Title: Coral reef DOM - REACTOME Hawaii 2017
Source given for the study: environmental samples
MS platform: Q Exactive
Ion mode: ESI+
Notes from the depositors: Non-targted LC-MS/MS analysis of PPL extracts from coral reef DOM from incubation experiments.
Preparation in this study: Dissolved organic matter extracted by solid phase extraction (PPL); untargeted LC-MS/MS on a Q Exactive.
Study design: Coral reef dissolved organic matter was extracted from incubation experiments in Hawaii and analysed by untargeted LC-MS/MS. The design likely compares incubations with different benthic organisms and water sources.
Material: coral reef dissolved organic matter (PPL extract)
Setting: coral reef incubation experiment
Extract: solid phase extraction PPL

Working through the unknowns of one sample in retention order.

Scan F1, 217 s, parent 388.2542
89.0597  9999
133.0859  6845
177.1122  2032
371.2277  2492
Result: By mass alone: 133.0859 C6H13O3+, 89.0597 C4H9O2+.

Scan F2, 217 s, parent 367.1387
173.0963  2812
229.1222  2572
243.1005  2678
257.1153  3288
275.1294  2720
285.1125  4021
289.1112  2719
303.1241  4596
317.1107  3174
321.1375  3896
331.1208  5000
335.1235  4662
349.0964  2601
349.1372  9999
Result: Not annotated.

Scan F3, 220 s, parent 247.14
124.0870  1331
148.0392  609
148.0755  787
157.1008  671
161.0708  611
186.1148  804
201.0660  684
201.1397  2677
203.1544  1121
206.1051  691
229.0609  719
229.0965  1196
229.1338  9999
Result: By mass alone: 124.0870 C6H10N3+.

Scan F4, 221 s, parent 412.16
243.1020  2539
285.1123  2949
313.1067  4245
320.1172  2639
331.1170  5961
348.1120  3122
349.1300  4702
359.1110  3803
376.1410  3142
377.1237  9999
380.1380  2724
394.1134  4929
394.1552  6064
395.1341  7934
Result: Unassigned.

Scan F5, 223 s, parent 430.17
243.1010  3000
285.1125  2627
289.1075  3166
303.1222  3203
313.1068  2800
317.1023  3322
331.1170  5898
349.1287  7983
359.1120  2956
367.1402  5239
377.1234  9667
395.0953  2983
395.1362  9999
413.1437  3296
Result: No confident match or formula.

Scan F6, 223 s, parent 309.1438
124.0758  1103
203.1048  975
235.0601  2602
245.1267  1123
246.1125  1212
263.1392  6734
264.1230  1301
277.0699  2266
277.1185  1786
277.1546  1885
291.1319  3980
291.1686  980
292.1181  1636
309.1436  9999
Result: By mass alone: 124.0758 C7H10NO+.

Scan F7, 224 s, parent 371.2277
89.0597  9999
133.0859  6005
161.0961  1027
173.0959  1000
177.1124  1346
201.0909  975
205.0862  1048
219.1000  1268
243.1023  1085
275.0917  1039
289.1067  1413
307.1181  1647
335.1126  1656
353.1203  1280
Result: By mass alone: 133.0859 C6H13O3+, 89.0597 C4H9O2+.

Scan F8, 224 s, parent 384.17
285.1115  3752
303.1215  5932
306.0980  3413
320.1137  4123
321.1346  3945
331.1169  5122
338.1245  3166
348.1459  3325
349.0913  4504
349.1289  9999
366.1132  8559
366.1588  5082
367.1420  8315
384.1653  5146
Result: No annotation.

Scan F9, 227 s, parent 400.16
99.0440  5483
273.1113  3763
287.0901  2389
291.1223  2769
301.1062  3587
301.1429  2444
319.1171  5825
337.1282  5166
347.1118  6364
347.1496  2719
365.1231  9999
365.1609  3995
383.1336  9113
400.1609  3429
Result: By mass alone: 99.0440 C5H7O2+.

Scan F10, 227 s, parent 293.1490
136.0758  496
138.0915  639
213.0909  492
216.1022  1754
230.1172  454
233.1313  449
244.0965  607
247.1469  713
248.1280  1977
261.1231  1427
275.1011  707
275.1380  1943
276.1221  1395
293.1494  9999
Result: By mass alone: 138.0915 C8H12NO+, 136.0758 C8H10NO+.

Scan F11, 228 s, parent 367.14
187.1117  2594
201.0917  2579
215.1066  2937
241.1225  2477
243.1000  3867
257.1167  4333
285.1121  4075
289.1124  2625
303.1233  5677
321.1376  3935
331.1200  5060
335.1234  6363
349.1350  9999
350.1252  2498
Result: Not annotated.

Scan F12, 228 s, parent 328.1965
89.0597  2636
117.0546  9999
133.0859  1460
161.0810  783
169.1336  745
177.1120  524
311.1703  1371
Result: By mass alone: 169.1336 C9H17N2O+, 133.0859 C6H13O3+, 117.0546 C5H9O3+, 89.0597 C4H9O2+.

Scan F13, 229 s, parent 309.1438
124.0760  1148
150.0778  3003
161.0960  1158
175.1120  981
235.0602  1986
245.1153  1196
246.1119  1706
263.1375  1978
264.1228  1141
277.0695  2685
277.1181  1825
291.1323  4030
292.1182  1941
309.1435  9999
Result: By mass alone: 124.0760 C7H10NO+.

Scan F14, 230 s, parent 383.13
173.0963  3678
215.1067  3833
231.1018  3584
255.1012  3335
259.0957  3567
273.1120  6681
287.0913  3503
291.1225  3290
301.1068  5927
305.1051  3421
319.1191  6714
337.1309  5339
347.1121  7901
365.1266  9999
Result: Probably not a sample metabolite as such: calcium adduct ion, CaC18H28O4Cl+. Confidence 0.62.

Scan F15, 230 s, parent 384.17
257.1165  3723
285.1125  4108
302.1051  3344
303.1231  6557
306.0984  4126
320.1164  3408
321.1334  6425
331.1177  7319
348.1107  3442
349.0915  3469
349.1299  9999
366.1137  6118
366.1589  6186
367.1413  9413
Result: Not annotated.

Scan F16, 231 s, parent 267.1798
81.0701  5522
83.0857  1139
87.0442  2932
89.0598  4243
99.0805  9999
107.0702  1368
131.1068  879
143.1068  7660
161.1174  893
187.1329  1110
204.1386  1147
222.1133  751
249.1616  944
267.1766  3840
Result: By mass alone: 161.1174 C8H17O3+, 131.1068 C7H15O2+, 107.0702 C4H11O3+, 89.0598 C4H9O2+, 83.0857 C6H11+, 81.0701 C6H9+.

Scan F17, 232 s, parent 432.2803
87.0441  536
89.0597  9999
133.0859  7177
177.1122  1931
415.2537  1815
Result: By mass alone: 133.0859 C6H13O3+, 89.0597 C4H9O2+, 87.0441 C4H7O2+.

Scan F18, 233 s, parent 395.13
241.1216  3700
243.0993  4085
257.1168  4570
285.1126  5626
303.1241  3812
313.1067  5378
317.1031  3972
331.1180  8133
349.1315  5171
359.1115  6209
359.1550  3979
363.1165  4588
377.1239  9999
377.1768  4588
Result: Unknown.

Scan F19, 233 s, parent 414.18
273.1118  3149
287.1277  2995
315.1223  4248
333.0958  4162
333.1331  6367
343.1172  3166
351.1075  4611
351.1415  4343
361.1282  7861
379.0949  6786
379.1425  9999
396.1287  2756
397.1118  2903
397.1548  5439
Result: Likely metal adduct ion. Confidence 0.75.

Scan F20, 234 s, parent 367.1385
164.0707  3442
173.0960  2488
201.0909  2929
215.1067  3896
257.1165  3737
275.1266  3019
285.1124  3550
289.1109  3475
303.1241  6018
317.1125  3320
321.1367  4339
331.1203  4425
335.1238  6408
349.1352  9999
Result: No confident match or formula.

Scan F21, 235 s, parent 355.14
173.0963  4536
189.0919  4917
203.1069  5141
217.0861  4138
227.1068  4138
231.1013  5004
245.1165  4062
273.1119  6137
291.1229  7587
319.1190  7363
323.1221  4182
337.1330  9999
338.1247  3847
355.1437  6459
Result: Unassigned.

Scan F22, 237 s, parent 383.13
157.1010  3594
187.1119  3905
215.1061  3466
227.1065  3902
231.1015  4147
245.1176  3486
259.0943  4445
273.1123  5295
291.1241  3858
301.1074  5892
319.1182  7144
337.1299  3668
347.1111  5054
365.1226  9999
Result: Probably not a sample metabolite as such: calcium adduct ion, CaC18H28O4Cl+. Confidence 0.62.

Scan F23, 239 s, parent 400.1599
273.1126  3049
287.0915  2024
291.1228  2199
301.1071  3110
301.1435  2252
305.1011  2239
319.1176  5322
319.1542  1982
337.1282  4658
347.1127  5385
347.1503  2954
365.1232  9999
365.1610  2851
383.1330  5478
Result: Unassigned.

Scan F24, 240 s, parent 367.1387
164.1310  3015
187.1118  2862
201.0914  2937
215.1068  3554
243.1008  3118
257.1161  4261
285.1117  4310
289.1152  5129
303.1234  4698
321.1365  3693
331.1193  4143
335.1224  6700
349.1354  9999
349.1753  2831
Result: Not annotated.

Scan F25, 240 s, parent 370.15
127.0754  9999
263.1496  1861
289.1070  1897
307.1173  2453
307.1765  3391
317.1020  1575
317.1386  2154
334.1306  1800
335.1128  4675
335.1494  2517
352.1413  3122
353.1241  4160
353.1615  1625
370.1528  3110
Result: By mass alone: 127.0754 C7H11O2+.

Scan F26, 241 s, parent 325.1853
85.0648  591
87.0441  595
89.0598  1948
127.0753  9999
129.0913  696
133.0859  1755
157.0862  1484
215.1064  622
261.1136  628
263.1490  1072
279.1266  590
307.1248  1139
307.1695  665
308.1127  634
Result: By mass alone: 157.0862 C8H13O3+, 133.0859 C6H13O3+, 129.0913 C7H13O2+, 89.0598 C4H9O2+, 87.0441 C4H7O2+, 85.0648 C5H9O+.

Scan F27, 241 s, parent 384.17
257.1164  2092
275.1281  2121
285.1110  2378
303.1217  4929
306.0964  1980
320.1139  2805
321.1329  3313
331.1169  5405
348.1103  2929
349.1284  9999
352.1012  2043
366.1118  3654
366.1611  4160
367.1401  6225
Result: Unknown.

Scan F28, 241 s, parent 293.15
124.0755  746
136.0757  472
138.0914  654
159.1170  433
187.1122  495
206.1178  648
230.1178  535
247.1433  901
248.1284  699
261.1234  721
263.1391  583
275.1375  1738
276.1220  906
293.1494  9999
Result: By mass alone: 159.1170 C12H15+, 138.0914 C8H12NO+, 136.0757 C8H10NO+, 124.0755 C7H10NO+.

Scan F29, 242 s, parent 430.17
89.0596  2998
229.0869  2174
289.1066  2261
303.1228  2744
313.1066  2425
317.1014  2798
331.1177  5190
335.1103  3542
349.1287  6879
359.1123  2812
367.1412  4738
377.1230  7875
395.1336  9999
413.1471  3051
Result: By mass alone: 89.0596 C4H9O2+.
